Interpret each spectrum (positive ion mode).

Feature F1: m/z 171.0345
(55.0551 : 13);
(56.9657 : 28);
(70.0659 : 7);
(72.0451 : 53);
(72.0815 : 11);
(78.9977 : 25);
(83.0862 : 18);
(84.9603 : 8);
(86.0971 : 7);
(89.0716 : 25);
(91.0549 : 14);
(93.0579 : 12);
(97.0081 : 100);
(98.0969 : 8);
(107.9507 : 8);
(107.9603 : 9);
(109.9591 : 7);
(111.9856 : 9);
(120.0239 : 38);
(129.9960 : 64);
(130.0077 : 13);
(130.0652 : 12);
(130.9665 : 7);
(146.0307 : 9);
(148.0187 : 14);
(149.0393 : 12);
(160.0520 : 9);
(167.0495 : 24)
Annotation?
Low-mass fragments fit 91.0549 C7H7+, 70.0659 C4H8N+. The spectrum may be mixed. Eluted at 220 s. Collision energy 55.

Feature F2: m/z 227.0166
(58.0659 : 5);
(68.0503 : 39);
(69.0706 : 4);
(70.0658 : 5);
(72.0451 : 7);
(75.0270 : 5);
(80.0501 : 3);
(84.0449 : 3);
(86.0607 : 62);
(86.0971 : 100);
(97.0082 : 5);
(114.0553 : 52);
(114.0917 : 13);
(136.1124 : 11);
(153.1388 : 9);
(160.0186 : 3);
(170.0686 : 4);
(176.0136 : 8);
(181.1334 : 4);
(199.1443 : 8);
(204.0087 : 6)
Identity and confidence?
Unassigned. The spectrum may be mixed. Eluted at 208 s. Collision energy 55.

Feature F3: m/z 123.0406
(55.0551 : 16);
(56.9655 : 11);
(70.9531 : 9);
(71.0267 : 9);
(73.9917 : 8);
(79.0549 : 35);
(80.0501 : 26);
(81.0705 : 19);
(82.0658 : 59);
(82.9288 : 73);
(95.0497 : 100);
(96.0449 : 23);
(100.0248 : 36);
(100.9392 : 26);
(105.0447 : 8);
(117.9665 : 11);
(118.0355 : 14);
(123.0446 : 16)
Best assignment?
No confident match or formula. The spectrum may be mixed. Eluted at 220 s. Collision energy 55.

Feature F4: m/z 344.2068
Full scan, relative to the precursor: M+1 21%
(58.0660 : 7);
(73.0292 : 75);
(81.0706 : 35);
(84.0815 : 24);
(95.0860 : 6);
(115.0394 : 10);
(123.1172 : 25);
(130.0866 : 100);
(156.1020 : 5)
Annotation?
Likely formula C17H29NO6 ([M+H]+, ion C17H30NO6+). (p = 0.71). Eluted at 209 s. Collision energy 55.
Annotated peaks: m/z 156.1020 C8H14NO2+ | m/z 130.0866 C6H12NO2+ | m/z 123.1172 C9H15+ | m/z 115.0394 C5H7O3+ | m/z 95.0860 C7H11+ | m/z 84.0815 C5H10N+ | m/z 81.0706 C6H9+ | m/z 73.0292 C3H5O2+ | m/z 58.0660 C3H8N+

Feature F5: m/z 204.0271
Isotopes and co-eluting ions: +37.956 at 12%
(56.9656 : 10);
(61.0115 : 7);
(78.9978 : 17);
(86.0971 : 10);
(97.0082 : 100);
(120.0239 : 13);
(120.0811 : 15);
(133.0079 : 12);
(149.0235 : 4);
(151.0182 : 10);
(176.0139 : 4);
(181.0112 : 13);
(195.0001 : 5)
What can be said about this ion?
Not annotated. Eluted at 209 s. Collision energy 55.

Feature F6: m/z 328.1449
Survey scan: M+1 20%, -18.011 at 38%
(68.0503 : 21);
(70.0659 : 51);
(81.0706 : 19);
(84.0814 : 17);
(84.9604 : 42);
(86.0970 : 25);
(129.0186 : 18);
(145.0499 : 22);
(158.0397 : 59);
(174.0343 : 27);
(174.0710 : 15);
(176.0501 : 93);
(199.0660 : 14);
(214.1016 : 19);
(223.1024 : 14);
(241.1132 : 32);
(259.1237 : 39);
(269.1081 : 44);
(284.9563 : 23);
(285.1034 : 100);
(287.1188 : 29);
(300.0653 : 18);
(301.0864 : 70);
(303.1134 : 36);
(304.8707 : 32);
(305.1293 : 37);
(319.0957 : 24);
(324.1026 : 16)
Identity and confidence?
Low-mass fragments fit 86.0970 C5H12N+, 84.0814 C5H10N+, 81.0706 C6H9+, 70.0659 C4H8N+. Often a marker: 86.0970 (leucine or isoleucine immonium), 84.0814 (lysine or pipecolate immonium), 70.0659 (proline immonium); isomers are possible. Eluted at 225 s. Collision energy 55.

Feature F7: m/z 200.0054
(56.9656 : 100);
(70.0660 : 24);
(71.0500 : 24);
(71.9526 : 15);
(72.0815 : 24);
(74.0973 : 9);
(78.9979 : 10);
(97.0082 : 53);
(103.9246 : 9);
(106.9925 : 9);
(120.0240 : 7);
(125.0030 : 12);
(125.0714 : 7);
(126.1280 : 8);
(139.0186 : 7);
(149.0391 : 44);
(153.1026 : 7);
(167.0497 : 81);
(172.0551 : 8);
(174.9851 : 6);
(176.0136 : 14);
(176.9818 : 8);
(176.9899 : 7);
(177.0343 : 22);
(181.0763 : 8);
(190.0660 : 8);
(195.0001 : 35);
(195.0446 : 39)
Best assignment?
No annotation. The spectrum may be mixed. Eluted at 213 s. Collision energy 55.

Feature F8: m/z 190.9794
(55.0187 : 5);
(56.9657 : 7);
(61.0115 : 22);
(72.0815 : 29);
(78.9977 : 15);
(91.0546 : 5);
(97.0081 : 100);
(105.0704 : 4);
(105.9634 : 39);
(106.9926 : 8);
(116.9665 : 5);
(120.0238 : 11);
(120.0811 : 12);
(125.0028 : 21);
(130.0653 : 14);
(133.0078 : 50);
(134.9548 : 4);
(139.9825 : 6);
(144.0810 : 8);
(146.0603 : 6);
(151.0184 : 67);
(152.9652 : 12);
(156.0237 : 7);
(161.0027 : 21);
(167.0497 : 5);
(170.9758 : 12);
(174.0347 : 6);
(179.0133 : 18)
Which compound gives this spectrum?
Reads as inorganic or metal-containing ion. This scan alone may not settle the call. (p = 0.78). Eluted at 209 s. Collision energy 55.

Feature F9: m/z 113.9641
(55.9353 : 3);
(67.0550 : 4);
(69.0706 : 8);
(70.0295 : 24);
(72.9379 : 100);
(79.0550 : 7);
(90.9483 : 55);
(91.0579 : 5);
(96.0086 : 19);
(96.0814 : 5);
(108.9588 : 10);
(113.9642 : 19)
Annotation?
No annotation. Eluted at 218 s. Collision energy 55.

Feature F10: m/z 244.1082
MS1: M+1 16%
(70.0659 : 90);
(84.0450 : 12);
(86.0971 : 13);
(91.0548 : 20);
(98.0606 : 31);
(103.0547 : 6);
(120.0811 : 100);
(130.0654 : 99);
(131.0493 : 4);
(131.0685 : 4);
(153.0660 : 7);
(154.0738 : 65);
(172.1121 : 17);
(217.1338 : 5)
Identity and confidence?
Ranked ion formulas (unconfirmed): C13H14N3O2+, score 0.90. If right, neutral C13H13N3O2, [M+H]+. If C13H14N3O2+: fragments: 172.1121 C12H14N+, 153.0660 C7H9N2O2+, 130.0654 C9H8N+, 120.0811 C8H10N+, 103.0547 C8H7+, 98.0606 C5H8NO+, 91.0548 C7H7+, 84.0450 C4H6NO+, 70.0659 C4H8N+. Eluted at 219 s. Collision energy 55.

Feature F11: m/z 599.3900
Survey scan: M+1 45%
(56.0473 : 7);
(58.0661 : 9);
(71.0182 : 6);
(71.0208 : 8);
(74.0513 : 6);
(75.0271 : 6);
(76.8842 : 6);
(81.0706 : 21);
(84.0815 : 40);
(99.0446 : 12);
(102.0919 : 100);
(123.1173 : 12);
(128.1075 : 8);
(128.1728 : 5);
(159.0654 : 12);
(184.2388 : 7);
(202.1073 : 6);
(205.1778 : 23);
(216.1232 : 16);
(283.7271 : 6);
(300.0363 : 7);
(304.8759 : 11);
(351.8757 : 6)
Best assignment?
Low-mass fragments fit 128.1075 C7H14NO+, 123.1173 C9H15+, 102.0919 C5H12NO+, 99.0446 C5H7O2+, 84.0815 C5H10N+, 81.0706 C6H9+. Often a marker: 84.0815 (lysine or pipecolate immonium); isomers are possible. Eluted at 212 s. Collision energy 55.

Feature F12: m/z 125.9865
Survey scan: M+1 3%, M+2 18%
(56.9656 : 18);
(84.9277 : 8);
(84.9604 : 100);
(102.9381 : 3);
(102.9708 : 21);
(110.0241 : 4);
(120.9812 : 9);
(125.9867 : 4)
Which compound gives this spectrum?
Probably not a sample metabolite as such: calcium adduct ion, CaC3H4NO2+. (p = 0.65). Eluted at 215 s. Collision energy 55.

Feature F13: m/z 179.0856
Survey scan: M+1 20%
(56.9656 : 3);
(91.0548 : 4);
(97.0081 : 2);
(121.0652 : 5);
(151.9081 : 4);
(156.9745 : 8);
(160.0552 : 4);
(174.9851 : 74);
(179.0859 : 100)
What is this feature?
Tentative composition C14H11+. May be an in-source fragment. Eluted at 220 s. Collision energy 55.

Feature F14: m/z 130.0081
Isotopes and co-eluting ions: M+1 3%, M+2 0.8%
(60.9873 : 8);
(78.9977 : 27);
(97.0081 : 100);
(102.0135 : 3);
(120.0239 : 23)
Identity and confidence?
Probably not a sample metabolite as such: aluminium adduct ion, AlC3H5NO3+. (p = 0.52). Eluted at 219 s. Collision energy 55.

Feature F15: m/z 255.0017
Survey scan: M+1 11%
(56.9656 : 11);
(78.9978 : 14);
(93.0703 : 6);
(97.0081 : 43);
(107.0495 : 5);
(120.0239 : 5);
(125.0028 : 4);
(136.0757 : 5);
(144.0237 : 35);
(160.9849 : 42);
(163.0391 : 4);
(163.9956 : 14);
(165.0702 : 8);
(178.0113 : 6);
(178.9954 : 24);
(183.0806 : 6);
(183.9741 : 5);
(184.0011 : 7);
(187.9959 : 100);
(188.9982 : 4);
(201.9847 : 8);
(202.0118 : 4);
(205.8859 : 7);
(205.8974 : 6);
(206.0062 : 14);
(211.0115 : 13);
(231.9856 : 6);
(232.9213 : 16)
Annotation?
Mass differences fit CO2 to 211.0115. Eluted at 217 s. Collision energy 55.

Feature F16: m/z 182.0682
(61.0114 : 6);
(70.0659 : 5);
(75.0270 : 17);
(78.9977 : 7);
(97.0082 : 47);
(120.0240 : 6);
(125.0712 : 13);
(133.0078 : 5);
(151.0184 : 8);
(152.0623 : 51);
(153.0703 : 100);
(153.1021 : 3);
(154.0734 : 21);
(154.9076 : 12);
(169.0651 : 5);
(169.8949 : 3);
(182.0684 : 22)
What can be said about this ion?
Ion formula C13H9O+; adduct and structure open. The selected precursor is its M+1 isotope peak. (p = 0.90). Eluted at 207 s. Collision energy 55.

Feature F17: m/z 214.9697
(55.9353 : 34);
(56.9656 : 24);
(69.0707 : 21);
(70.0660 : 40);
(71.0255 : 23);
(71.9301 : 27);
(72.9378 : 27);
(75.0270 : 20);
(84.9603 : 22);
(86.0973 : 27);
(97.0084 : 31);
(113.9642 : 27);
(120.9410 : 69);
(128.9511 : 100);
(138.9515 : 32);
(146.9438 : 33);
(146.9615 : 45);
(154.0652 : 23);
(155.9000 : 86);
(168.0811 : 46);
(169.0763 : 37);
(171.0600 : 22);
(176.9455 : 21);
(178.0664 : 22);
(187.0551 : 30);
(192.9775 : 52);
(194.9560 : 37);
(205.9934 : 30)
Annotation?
Reads as inorganic or metal-containing ion. (p = 0.80). Eluted at 208 s. Collision energy 55.

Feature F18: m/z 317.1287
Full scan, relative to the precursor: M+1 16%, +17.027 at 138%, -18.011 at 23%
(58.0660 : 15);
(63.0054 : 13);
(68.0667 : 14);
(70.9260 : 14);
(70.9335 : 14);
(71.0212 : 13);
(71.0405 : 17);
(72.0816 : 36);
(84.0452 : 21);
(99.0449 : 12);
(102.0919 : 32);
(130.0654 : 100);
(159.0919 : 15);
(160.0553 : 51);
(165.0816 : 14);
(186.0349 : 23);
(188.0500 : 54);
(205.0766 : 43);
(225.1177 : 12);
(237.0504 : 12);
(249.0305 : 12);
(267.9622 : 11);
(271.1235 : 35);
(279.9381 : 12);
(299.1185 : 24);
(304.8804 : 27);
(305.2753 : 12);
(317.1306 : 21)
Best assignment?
Tentative composition C20H17N2O2+. Another ion of the same compound would help confirm this. Eluted at 222 s. Collision energy 55.

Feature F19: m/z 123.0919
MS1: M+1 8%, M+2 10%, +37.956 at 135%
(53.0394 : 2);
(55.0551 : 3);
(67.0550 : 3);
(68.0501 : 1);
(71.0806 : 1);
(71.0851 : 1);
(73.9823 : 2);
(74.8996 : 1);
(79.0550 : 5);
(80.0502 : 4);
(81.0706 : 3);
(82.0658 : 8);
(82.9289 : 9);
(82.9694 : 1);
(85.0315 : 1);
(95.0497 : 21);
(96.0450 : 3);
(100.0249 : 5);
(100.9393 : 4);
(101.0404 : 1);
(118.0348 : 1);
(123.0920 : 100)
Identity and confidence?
Tentative composition C7H11N2+. This spectrum alone may not be enough to confirm it. Eluted at 222 s. Collision energy 55.

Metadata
Organism: Bacteroides thetaiotaomicron
Acquired on: Thermo Q-Exactive HF
Time: 24 h
Material: microbial cells
Strain: ATCC 29148
Treatment: 13C-labelled inulin tracer
Method: Fmoc-derivatization-LC-HRMS
This injection: sample source: Bacteroides thetaiotaomicron cells
Dataset: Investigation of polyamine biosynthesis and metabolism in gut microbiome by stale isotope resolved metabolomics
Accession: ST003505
